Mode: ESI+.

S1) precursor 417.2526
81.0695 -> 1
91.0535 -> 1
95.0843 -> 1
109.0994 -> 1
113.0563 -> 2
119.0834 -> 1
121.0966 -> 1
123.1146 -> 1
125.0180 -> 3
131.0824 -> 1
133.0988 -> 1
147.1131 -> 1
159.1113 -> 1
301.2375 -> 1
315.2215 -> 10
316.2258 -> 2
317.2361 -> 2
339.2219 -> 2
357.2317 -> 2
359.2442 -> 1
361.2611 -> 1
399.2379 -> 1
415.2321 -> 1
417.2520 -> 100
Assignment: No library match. Candidate ion formulas, none certain: C23H39NaO3P+, score 0.11. Fragments with one fitting formula: 95.0843 C7H11+, 91.0535 C7H7+, 81.0695 C6H9+. Observed at 7.0 min.

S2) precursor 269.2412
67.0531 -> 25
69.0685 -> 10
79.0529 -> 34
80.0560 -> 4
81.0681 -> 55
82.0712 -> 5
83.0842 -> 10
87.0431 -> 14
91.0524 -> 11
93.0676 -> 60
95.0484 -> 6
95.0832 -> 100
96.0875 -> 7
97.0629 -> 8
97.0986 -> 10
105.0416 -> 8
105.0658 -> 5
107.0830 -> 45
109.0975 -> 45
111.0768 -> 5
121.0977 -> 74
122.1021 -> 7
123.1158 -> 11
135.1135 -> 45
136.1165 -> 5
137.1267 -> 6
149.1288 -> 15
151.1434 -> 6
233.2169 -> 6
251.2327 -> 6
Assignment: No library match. Formula: undetermined. Fragments with one fitting formula: 69.0685 C5H9+, 67.0531 C5H7+. Observed at 7.0 min.

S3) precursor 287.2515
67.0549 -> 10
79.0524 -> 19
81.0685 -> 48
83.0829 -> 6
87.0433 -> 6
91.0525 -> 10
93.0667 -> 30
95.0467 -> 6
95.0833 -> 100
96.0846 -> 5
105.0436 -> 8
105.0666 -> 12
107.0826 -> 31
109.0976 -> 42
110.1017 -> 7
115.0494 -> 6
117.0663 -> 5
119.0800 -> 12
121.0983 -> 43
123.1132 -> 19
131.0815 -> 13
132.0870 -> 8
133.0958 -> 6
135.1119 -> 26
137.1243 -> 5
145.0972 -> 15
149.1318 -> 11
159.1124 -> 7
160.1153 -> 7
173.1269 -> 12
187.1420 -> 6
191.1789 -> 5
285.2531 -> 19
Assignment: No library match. Formula: undetermined. Fragments with one fitting formula: 87.0433 C4H7O2+, 81.0685 C6H9+. Observed at 7.0 min.

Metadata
Source given for the study: food metagenome
Instrument: maXis
Study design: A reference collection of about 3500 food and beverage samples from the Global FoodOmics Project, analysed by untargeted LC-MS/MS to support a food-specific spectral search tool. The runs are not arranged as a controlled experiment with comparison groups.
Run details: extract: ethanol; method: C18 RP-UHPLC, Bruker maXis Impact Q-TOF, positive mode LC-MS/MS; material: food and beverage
Dataset: Global Foodomics dataset 3500
Accession: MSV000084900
